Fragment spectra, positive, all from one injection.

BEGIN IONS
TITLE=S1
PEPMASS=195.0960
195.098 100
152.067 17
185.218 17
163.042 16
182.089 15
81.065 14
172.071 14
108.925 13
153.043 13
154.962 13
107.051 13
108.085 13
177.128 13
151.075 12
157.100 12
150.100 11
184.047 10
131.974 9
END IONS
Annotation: Tentative composition C9H16NaO3+. Another ion of the same compound would help confirm this. Elutes at 3.9 min.

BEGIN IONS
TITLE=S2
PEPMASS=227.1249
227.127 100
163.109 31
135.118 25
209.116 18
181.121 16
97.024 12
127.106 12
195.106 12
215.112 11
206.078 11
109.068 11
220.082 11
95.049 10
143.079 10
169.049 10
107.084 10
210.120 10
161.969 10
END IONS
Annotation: Tentative composition C12H19O4+. This scan alone may not settle the call. Elutes at 3.8 min.

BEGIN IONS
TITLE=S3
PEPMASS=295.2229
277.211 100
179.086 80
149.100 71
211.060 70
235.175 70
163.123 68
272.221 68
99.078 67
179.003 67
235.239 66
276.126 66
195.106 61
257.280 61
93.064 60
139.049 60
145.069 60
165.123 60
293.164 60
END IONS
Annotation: Tentative composition C18H31O3+. This scan alone may not settle the call. Some main peaks are unassigned, so the spectrum may be mixed. Elutes at 4.2 min.

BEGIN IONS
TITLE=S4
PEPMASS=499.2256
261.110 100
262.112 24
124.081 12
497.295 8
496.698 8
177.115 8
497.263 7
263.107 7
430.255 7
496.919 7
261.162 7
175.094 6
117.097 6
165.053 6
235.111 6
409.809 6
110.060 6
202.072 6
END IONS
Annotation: C26H36NaO8+; most likely C13H18O4 as [2M+Na]+. No structure assigned. Another ion of the same compound would help confirm this. Confidence 0.87. Elutes at 4.1 min.
Assigned peaks: 175.094: C8H15O4+

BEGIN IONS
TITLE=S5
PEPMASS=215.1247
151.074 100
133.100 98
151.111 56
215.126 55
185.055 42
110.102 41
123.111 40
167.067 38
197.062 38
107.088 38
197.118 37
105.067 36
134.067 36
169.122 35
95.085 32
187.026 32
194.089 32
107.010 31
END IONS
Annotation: Tentative composition C11H19O4+. This scan alone may not settle the call. Elutes at 3.9 min.

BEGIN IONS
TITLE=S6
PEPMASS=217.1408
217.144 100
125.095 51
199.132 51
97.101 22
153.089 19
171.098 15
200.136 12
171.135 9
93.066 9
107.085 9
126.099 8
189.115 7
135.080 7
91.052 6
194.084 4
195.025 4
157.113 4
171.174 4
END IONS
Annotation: [M+H]+ of C11H20O4; best candidate, uncertain: azelaic acid monoethyl ester, CCOC(=O)CCCCCCCC(=O)O. This scan alone may not settle the call. Confidence 0.59. Elutes at 4.3 min.
Assigned peaks: 217.144: C11H21O4+ precursor | 199.132: C11H19O3+ loss of H2O | 153.089: C9H13O2+ loss of C2H8O2 | 135.080: C9H11O+ loss of C2H10O3 | 125.095: C8H13O+ loss of C3H8O3 | 107.085: C8H11+ | 97.101: C7H13+
Possible structures for C11H20O4 [M+H]+ (probability): azelaic acid monoethyl ester, CCOC(=O)CCCCCCCC(=O)O 59% | something else 41%

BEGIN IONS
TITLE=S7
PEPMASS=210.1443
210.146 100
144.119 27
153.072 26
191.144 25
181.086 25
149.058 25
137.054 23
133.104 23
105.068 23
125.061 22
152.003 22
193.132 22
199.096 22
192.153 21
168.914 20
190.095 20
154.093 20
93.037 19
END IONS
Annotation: Tentative composition C10H21NNaO2+. Another ion of the same compound would help confirm this. Some main peaks are unassigned, so the spectrum may be mixed. Elutes at 3.7 min.

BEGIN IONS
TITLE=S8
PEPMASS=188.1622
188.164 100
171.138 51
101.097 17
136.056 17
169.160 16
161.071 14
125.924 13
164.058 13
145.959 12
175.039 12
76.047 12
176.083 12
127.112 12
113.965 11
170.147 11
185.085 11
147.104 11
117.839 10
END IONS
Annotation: Tentative composition C10H22NO2+. This scan alone may not settle the call. Elutes at 3.7 min.

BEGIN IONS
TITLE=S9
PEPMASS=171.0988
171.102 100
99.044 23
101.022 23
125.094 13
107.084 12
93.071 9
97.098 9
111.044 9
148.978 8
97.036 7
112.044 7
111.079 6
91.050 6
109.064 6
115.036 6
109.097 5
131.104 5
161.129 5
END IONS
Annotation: C9H15O3+; most likely C9H14O3 as [M+H]+. No structure assigned. This scan alone may not settle the call. Confidence 0.87. Elutes at 4.1 min.
Assigned peaks: 171.102: C9H15O3+ precursor | 125.094: C8H13O+ loss of CH2O2 | 111.079: C7H11O+ loss of C2H4O2 | 111.044: C6H7O2+ loss of C3H8O | 109.064: C7H9O+ loss of C2H6O2 | 107.084: C8H11+ loss of CH2O2 + H2O | 101.022: C4H5O3+ loss of C5H10 | 99.044: C5H7O2+ loss of C4H8O | 93.071: C7H9+ loss of C2H6O3

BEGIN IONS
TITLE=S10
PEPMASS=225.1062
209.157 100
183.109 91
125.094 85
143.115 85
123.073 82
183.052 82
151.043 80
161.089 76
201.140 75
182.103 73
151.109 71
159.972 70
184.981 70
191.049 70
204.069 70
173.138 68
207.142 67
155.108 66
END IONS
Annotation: Tentative composition C10H18NaO4+. Another ion of the same compound would help confirm this. Elutes at 3.9 min.

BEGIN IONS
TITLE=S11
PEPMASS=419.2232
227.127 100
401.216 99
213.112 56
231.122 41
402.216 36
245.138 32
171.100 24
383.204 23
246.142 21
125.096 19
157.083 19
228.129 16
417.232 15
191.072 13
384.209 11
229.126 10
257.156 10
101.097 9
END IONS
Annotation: Tentative composition C20H35O9+. Elutes at 4.2 min.
Assigned peaks: 401.216: C20H33O8+ loss of H2O | 383.204: C20H31O7+ loss of 2 H2O | 257.156: C17H21O2+ | 245.138: C12H21O5+ | 231.122: C11H19O5+ | 227.127: C12H19O4+ | 213.112: C11H17O4+ | 171.100: C9H15O3+ | 125.096: C8H13O+ | 101.097: C6H13O+

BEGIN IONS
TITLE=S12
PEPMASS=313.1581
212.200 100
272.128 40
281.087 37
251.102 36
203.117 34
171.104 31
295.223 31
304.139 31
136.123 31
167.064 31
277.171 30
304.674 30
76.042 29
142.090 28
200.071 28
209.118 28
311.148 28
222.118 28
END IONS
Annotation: Tentative composition C14H26NaO6+. Another ion of the same compound would help confirm this. Some main peaks are unassigned, so the spectrum may be mixed. Elutes at 4.1 min.

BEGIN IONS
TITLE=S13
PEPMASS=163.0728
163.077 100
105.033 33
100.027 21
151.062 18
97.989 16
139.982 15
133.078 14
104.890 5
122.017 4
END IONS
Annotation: The ion is C10H11O2+. This scan alone may not settle the call. Elutes at 4.1 min.

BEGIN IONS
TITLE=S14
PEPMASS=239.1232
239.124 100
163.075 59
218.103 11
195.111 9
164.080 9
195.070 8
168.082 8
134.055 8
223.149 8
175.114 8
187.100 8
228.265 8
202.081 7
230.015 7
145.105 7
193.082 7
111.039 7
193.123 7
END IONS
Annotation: Tentative composition C11H20NaO4+. Another ion of the same compound would help confirm this. Elutes at 4.0 min.

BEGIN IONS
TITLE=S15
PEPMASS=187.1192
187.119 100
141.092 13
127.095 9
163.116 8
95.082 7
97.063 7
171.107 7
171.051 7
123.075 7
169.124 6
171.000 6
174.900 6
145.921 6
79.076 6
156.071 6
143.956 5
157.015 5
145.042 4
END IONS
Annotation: The ion is C10H16N2Na+. Another ion of the same compound would help confirm this. Elutes at 4.4 min.

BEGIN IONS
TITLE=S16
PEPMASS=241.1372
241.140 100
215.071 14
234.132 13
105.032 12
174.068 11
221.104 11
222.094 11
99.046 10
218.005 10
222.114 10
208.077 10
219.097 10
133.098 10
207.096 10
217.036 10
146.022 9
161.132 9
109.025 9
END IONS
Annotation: Tentative composition C11H22NaO4+. Another ion of the same compound would help confirm this. Elutes at 4.3 min.

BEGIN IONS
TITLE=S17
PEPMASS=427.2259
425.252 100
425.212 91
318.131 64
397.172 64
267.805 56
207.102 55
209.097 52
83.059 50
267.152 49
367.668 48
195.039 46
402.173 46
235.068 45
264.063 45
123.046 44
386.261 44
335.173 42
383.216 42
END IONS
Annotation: Tentative composition C20H36NaO8+. Another ion of the same compound would help confirm this. Some main peaks are unassigned, so the spectrum may be mixed. Elutes at 4.3 min.

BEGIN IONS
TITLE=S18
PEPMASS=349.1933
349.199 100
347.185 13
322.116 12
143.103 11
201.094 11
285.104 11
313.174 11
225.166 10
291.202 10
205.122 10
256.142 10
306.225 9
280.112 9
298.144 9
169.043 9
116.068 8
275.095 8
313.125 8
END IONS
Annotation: Tentative composition C18H30NaO5+. Another ion of the same compound would help confirm this. Elutes at 4.1 min.

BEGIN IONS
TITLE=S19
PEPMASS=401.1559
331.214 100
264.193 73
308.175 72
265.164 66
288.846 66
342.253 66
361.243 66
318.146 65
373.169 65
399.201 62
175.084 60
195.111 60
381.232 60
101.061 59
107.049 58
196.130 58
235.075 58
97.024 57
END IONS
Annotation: Tentative composition C22H25O7+. This scan alone may not settle the call. Some main peaks are unassigned, so the spectrum may be mixed. Elutes at 3.7 min.

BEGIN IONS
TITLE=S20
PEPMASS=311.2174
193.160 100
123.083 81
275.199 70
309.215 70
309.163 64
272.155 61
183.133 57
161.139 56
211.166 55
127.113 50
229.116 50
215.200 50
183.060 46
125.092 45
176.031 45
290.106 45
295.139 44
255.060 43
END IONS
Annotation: Tentative composition C18H31O4+. This scan alone may not settle the call. Some main peaks are unassigned, so the spectrum may be mixed. Elutes at 3.8 min.

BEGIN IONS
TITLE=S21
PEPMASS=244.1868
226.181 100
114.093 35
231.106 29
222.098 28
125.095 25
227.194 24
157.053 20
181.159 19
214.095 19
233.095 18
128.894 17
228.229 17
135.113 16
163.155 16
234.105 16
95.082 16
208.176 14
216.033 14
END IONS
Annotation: Tentative composition C13H26NO3+. This scan alone may not settle the call. Some main peaks are unassigned, so the spectrum may be mixed. Elutes at 4.2 min.

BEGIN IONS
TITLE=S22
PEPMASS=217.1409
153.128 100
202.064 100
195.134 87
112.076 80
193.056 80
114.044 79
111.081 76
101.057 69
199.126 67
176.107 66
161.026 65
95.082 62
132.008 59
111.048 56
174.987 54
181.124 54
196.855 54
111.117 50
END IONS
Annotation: Tentative composition C11H21O4+. This scan alone may not settle the call. Some main peaks are unassigned, so the spectrum may be mixed. Elutes at 4.0 min.

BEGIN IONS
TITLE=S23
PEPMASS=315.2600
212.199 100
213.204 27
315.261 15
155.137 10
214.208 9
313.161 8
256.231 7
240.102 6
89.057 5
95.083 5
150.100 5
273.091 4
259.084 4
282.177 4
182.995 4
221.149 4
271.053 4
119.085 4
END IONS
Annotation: Tentative composition C17H35N2O3+. This scan alone may not settle the call. Confidence 0.89. Elutes at 4.0 min.
Assigned peaks: 315.261: C17H35N2O3+ precursor | 212.199: C13H26NO+
Possible structures for C17H34N2O3 [M+H]+ (probability): 2-[3-(decanoylamino)propyl-dimethylazaniumyl]acetate, CCCCCCCCCC(=O)NCCC[N+](C)(C)CC(=O)[O-] 43% | something else 57%

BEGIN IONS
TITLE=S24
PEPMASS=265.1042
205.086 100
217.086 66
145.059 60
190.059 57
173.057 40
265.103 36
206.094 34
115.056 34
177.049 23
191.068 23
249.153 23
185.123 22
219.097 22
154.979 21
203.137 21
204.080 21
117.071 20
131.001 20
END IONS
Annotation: The ion is C14H17O5+. This scan alone may not settle the call. Some main peaks are unassigned, so the spectrum may be mixed. Elutes at 3.7 min.

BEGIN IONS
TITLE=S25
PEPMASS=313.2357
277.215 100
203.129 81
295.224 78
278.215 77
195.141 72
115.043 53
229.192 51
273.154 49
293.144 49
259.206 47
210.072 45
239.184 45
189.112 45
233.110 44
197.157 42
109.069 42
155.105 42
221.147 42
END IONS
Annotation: Tentative composition C18H33O4+. Some main peaks are unassigned, so the spectrum may be mixed. Elutes at 4.2 min.

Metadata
Organism or sample type: Homo sapiens
Instrument: maXis
Extract: ethanol-water (1:1)
Time: 4 months after first collection (Time2)
Material: hand skin swab
Method: maXis Impact, ESI positive
Dataset: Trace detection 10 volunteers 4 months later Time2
